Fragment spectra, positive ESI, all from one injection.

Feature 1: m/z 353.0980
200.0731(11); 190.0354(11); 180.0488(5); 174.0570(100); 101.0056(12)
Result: Assigned ions: 200.0731 C9H14NO2S+, 190.0354 C7H12NOS2+, 174.0570 C7H12NO2S+, 101.0056 C4H5OS+. Tentatively CCOC(=O)C1CSC(C2CSC(c3ccccc3O)=N2)N1C or a related isomer (C16H20N2O3S2, [M+H]+). Estimated probability 0.51. RT 1597 s.
Chance of each structure for C16H20N2O3S2 [M+H]+: CCOC(=O)C1CSC(C2CSC(c3ccccc3O)=N2)N1C 27%; Watasemycin B, CC1SC(c2ccccc2O)=NC1C1SCC(C)(C(=O)O)N1C 9%; COC(=O)C1(C)CSC(C2CSC(c3ccccc3O)=N2)N1C (in silico) 7%; not listed 57%

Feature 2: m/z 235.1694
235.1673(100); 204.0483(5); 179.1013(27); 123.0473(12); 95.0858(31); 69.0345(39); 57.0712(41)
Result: Tentatively 3,5-Ditert-butyl-4-hydroxybenzaldehyde, CC(C)(C)c1cc(C=O)cc(C(C)(C)C)c1O or a related isomer (C15H22O2, [M+H]+). This scan alone may not settle the call. Estimated probability 0.59. RT 1599 s.
Chance of each structure for C15H22O2 [M+H]+: 3,5-Ditert-butyl-4-hydroxybenzaldehyde, CC(C)(C)c1cc(C=O)cc(C(C)(C)C)c1O 26%; 3,5-Di-tert-butylsalicylaldehyde, CC(C)(C)c1cc(C=O)c(O)c(C(C)(C)C)c1 7%; not listed 67%

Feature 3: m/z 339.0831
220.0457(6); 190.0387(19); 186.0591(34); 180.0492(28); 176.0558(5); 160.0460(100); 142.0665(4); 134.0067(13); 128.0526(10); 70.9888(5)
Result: Assigned ions: 186.0591 C8H12NO2S+, 134.0067 C7H4NS+, 128.0526 C6H10NS+. The ion is C15H19N2O3S2+. RT 1603 s.

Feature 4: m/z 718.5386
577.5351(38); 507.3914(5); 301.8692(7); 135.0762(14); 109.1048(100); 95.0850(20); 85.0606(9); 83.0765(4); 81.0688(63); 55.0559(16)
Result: Ion formula probably C39H77NO8P+. Estimated probability 0.75. RT 1609 s.

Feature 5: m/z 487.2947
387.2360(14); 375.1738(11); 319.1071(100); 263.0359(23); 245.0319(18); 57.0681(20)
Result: Ion formula probably C29H44O4P+. This scan alone may not settle the call. Estimated probability 0.71. RT 1611 s.
Chance of each structure for C29H43O4P [M+H]+: CC(C)(C)c1cc2c(c(C(C)(C)C)c1)OP(=O)(O)Oc1c(cc(C(C)(C)C)cc1C(C)(C)C)C2 34%; CC(C)(C)c1ccc2c(C(C)(C)C)c1Cc1c(C(C)(C)C)ccc(c1C(C)(C)C)OP(=O)(O)O2 3%; not listed 63%

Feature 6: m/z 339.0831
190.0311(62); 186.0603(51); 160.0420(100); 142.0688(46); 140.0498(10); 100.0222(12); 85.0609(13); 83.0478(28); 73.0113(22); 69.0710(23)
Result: Assigned ions: 190.0311 C10H8NOS+, 160.0420 C6H10NO2S+, 142.0688 C7H12NS+, 83.0478 C5H7O+, 73.0113 C3H5S+, 69.0710 C5H9+. Tentatively Pyochelin Methyl Ester, COC(=O)C1CSC(C2CSC(c3ccccc3O)=N2)N1C (C15H18N2O3S2, [M+H]+). Estimated probability 0.57. RT 1627 s.
Chance of each structure for C15H18N2O3S2 [M+H]+: Pyochelin Methyl Ester, COC(=O)C1CSC(C2CSC(c3ccccc3O)=N2)N1C 57%; Thiazostatin B, CN1C(C2CSC(c3ccccc3O)=N2)SCC1(C)C(=O)O 27%; CCN1C(C(=O)O)CSC1C1CSC(c2ccccc2O)=N1 5%; not listed 11%

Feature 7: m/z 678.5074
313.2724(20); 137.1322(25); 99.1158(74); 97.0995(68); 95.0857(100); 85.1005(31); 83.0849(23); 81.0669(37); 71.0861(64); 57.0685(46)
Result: Fragments: 99.1158 C7H15+, 97.0995 C7H13+, 95.0857 C7H11+, 85.1005 C6H13+, 71.0861 C5H11+, 57.0685 C4H9+. Ion formula probably C36H73NO8P+. Estimated probability 0.74. RT 1632 s.

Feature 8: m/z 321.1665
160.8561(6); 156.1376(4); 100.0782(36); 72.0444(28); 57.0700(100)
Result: By mass alone: 72.0444 C3H6NO+, 57.0700 C4H9+. RT 1633 s.

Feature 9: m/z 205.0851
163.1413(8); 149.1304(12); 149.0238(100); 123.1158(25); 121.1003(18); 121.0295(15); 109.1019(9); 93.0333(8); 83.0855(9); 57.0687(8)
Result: Fragment formulas: 149.0238 C8H5O3+, 121.1003 C9H13+, 121.0295 C7H5O2+. Ion formula probably C12H13O3+. Class: Benzene and substituted derivatives. Estimated probability 0.89. RT 1634 s.

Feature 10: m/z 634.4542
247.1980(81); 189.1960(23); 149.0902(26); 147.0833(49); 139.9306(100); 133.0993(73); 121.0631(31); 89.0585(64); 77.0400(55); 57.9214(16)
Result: The ion is C33H64NO10+. This scan alone may not settle the call. Much of the strong signal is not assigned to this ion. RT 1640 s.

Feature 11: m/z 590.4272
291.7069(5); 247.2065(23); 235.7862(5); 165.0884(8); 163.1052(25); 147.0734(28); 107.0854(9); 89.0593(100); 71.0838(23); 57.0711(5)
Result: Fragments: 247.2065 C17H27O+, 107.0854 C8H11+, 71.0838 C5H11+, 57.0711 C4H9+. [M+NH4]+ of C31H56O9, probably CCCCCCCCCc1ccc(OCCOCCOCCOCCOCCOCCOCCOCCO)cc1. Estimated probability 0.72. RT 1641 s.
Chance of each structure for C31H56O9 [M+NH4]+: CCCCCCCCCc1ccc(OCCOCCOCCOCCOCCOCCOCCOCCO)cc1 72%; not listed 28%

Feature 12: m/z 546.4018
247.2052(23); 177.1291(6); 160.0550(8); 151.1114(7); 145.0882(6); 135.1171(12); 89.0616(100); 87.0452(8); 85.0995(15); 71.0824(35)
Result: The ion is C29H56NO8+. This scan alone may not settle the call. Much of the strong signal is not assigned to this ion. RT 1643 s.

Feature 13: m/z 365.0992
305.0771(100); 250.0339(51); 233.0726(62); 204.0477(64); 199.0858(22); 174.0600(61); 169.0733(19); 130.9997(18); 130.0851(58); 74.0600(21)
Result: Candidate ion formulas, none certain: C17H21N2O3S2+ (score 0.35, explains 94%). Mass differences fit C2H4O2 to 305.0771. By mass alone: 74.0600 C3H8NO+. RT 1644 s.

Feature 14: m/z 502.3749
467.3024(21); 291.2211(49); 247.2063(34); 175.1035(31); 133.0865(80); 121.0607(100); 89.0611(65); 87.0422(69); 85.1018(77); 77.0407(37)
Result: Main product ions: 247.2063 C17H27O+, 87.0422 C4H7O2+, 85.1018 C6H13+. Likely formula C27H48O7 ([M+NH4]+, ion C27H52NO7+). Estimated probability 0.74. RT 1644 s.
Chance of each structure for C27H48O7 [M+NH4]+: CCCCCCCCCc1ccc(OCCOCCOCCOCCOCCOCCO)cc1 46%; not listed 54%

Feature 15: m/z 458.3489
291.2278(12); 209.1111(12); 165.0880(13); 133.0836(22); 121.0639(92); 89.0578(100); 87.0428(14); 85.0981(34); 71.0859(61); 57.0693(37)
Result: Fragments: 121.0639 C8H9O+, 71.0859 C5H11+, 57.0693 C4H9+. Tentatively CCCCCCCCCc1ccc(OCCOCCOCCOCCOCCO)cc1 or a related isomer (C25H44O6, [M+NH4]+). Estimated probability 0.51. RT 1648 s.
Chance of each structure for C25H44O6 [M+NH4]+: CCCCCCCCCc1ccc(OCCOCCOCCOCCOCCO)cc1 17%; CCCCCCC(C)(C)c1ccc(OCCOCCOCCOCCOCCO)cc1 13%; not listed 70%

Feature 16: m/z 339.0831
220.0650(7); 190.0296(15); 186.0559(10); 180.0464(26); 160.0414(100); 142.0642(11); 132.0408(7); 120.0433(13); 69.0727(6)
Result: Tentatively Pyochelin Methyl Ester, COC(=O)C1CSC(C2CSC(c3ccccc3O)=N2)N1C or a related isomer (C15H18N2O3S2, [M+H]+). This scan alone may not settle the call. Estimated probability 0.61. RT 1648 s.
Chance of each structure for C15H18N2O3S2 [M+H]+: Pyochelin Methyl Ester, COC(=O)C1CSC(C2CSC(c3ccccc3O)=N2)N1C 21%; Thiazostatin B, CN1C(C2CSC(c3ccccc3O)=N2)SCC1(C)C(=O)O 14%; not listed 65%

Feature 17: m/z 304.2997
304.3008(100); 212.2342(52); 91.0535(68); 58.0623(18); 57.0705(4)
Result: The ion is C21H38N+. This scan alone may not settle the call. RT 1649 s.

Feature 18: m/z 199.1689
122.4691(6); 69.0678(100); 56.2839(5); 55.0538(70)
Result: The ion is C12H23O2+. This scan alone may not settle the call. Much of the strong signal is not assigned to this ion. RT 1667 s.

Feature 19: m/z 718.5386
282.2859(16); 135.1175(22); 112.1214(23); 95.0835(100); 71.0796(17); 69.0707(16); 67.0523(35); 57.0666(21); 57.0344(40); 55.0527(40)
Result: Peaks explained: 135.1175 C10H15+, 95.0835 C7H11+, 69.0707 C5H9+, 67.0523 C5H7+, 57.0344 C3H5O+, 55.0527 C4H7+. Probably PA 36:2, C39H73O8P, as [M+NH4]+. Estimated probability 0.79. RT 1672 s.

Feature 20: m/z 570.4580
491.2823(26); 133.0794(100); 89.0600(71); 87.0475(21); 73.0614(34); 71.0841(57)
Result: The ion is C29H64NO9+. This scan alone may not settle the call. Much of the strong signal is not assigned to this ion. RT 1682 s.

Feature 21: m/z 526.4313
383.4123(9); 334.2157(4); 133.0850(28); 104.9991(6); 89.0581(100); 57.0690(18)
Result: Tentatively CCCCCCCCCCCCCOCCOCCOCCOCCOCCOCCOCCO or a related isomer (C27H56O8, [M+NH4]+). Class: Organooxygen compounds. Estimated probability 0.66. RT 1685 s.
Chance of each structure for C27H56O8 [M+NH4]+: CCCCCCCCCCCCCOCCOCCOCCOCCOCCOCCOCCO 66%; CC(C)CCCCCCCCCCOCCOCCOCCOCCOCCOCCOCCO 4%; not listed 30%

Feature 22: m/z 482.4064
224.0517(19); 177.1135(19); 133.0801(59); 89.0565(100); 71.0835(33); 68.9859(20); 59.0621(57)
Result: The ion is C25H56NO7+. This scan alone may not settle the call. Much of the strong signal is not assigned to this ion. RT 1687 s.

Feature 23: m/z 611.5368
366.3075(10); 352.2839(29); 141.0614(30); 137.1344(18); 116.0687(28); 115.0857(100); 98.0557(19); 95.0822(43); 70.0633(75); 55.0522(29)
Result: Likely formula C36H70N2O5 ([M+H]+, ion C36H71N2O5+). Class: Carboxylic acids and derivatives. Estimated probability 0.74. RT 1698 s.
Chance of each structure for C36H70N2O5 [M+H]+: 5-amino-2-(9-decanoyloxyhenicosanoylamino)pentanoic acid, CCCCCCCCCCCCC(CCCCCCCC(=O)NC(CCCN)C(=O)O)OC(=O)CCCCCCCCC 38%; 5-amino-2-(9-undecanoyloxyicosanoylamino)pentanoic acid, CCCCCCCCCCCC(CCCCCCCC(=O)NC(CCCN)C(=O)O)OC(=O)CCCCCCCCCC 6%; 5-amino-2-(7-henicosanoyloxydecanoylamino)pentanoic acid, CCCCCCCCCCCCCCCCCCCCC(=O)OC(CCC)CCCCCC(=O)NC(CCCN)C(=O)O 5%; 5-amino-2-(9-dodecanoyloxynonadecanoylamino)pentanoic acid, CCCCCCCCCCCC(=O)OC(CCCCCCCCCC)CCCCCCCC(=O)NC(CCCN)C(=O)O 3%; not listed 48%

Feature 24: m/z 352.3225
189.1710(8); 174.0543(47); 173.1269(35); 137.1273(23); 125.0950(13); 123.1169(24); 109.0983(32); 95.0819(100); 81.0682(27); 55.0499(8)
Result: Assigned ions: 125.0950 C8H13O+, 123.1169 C9H15+, 81.0682 C6H9+. Ion formula probably C22H42NO2+. Much of the strong signal is not assigned to this ion. RT 1707 s.

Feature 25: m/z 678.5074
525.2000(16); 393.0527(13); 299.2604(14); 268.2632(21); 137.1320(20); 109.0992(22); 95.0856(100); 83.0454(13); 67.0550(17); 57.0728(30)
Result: Main product ions: 268.2632 C17H34NO+, 137.1320 C10H17+, 109.0992 C8H13+, 95.0856 C7H11+. Likely formula C36H72NO8P ([M+H]+, ion C36H73NO8P+). Class: Glycerophospholipids. Estimated probability 0.95. RT 1708 s.

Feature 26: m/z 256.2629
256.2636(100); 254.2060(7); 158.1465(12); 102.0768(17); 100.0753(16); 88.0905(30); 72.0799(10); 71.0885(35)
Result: Ion formula probably C16H34NO+. This scan alone may not settle the call. RT 1724 s.

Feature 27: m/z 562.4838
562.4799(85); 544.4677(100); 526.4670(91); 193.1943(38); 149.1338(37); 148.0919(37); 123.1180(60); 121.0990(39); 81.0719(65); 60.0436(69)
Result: Fragments: 544.4677 C35H62NO3+, 526.4670 C35H60NO2+. Ion formula probably C35H64NO4+. Estimated probability 0.74. RT 1725 s.

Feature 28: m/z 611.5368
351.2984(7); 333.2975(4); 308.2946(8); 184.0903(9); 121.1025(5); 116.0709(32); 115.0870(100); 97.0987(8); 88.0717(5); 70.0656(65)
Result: Assigned ions: 116.0709 C5H10NO2+, 115.0870 C5H11N2O+, 70.0656 C4H8N+. Ion formula probably C36H71N2O5+. Estimated probability 0.69. RT 1735 s.

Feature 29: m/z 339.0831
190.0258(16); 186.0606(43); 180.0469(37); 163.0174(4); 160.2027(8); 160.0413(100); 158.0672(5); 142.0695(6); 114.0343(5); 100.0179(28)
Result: Fragment formulas: 180.0469 C9H10NOS+, 160.0413 C6H10NO2S+. [M+H]+ of C15H18N2O3S2; probably Pyochelin Methyl Ester, COC(=O)C1CSC(C2CSC(c3ccccc3O)=N2)N1C or a near isomer. Estimated probability 0.79. RT 1738 s.
Chance of each structure for C15H18N2O3S2 [M+H]+: Pyochelin Methyl Ester, COC(=O)C1CSC(C2CSC(c3ccccc3O)=N2)N1C 14%; Thiazostatin B, CN1C(C2CSC(c3ccccc3O)=N2)SCC1(C)C(=O)O 14%; not listed 72%

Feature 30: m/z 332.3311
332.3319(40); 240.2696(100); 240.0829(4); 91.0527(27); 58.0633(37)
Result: Peaks explained: 240.2696 C16H34N+, 91.0527 C7H7+, 58.0633 C3H8N+. Tentatively Benzyl-dimethyl-tetradecylammonium, CCCCCCCCCCCCCC[N+](C)(C)Cc1ccccc1 or a related isomer (C23H42N, [M]+). Estimated probability 0.67. RT 1741 s.
Chance of each structure for C23H42N [M]+: Benzyl-dimethyl-tetradecylammonium, CCCCCCCCCCCCCC[N+](C)(C)Cc1ccccc1 32%; benzyl-(2-ethyldodecyl)-dimethylazanium, CCCCCCCCCCC(CC)C[N+](C)(C)Cc1ccccc1 3%; not listed 65%

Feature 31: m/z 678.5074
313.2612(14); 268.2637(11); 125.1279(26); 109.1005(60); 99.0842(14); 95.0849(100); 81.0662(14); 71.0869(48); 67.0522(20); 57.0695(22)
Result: Fragments: 268.2637 C17H34NO+, 109.1005 C8H13+, 95.0849 C7H11+, 71.0869 C5H11+, 57.0695 C4H9+. Likely formula C36H72NO8P ([M+H]+, ion C36H73NO8P+). Class: Glycerophospholipids. Estimated probability 0.93. RT 1748 s.

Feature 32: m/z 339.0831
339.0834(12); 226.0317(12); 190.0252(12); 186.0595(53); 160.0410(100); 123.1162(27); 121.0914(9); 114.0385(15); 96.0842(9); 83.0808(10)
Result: Assigned ions: 186.0595 C8H12NO2S+, 160.0410 C6H10NO2S+. Tentatively Pyochelin Methyl Ester, COC(=O)C1CSC(C2CSC(c3ccccc3O)=N2)N1C or a related isomer (C15H18N2O3S2, [M+H]+). Estimated probability 0.62. RT 1777 s.
Chance of each structure for C15H18N2O3S2 [M+H]+: Pyochelin Methyl Ester, COC(=O)C1CSC(C2CSC(c3ccccc3O)=N2)N1C 21%; Thiazostatin B, CN1C(C2CSC(c3ccccc3O)=N2)SCC1(C)C(=O)O 21%; not listed 58%

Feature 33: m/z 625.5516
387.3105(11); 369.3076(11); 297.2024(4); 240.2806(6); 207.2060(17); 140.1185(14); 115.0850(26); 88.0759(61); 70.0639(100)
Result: Likely formula C37H72N2O5 ([M+H]+, ion C37H73N2O5+). Class: Carboxylic acids and derivatives. This scan alone may not settle the call. Estimated probability 0.91. RT 1790 s.
Chance of each structure for C37H72N2O5 [M+H]+: Ornithine-containing lipid, CC(C)CCCCCCCCCCCC(=O)OC(CCCCCCCCCCCC(C)C)CC(=O)NC(CCCN)C(=O)O 12%; 5-amino-2-(9-decanoyloxydocosanoylamino)pentanoic acid, CCCCCCCCCCCCCC(CCCCCCCC(=O)NC(CCCN)C(=O)O)OC(=O)CCCCCCCCC 3%; CCCCCCCCCCCCCCCC(=O)OC(CCCCCCCC)CCCCCCC(=O)NC(CCCN)C(=O)O 3%; not listed 82%

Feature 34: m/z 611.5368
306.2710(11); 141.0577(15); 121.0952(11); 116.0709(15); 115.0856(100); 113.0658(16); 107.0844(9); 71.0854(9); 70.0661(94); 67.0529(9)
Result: Peaks explained: 121.0952 C4H13N2O2+, 116.0709 C5H10NO2+, 115.0856 C5H11N2O+, 107.0844 C8H11+, 70.0661 C4H8N+, 67.0529 C5H7+. Ion formula probably C36H71N2O5+. Estimated probability 0.69. RT 1798 s.

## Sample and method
Organism: Streptomyces sp.
Mass spectrometer: 6530A Q-TOF LC/MS
Sample metadata: latitude and longitude as deposited: 18.06 N, 89.48 W; strain: KL109B
Title: Mexican Actinobacterial Isolates
Tags: Streptomyces, Nocardia, Natural products
Repository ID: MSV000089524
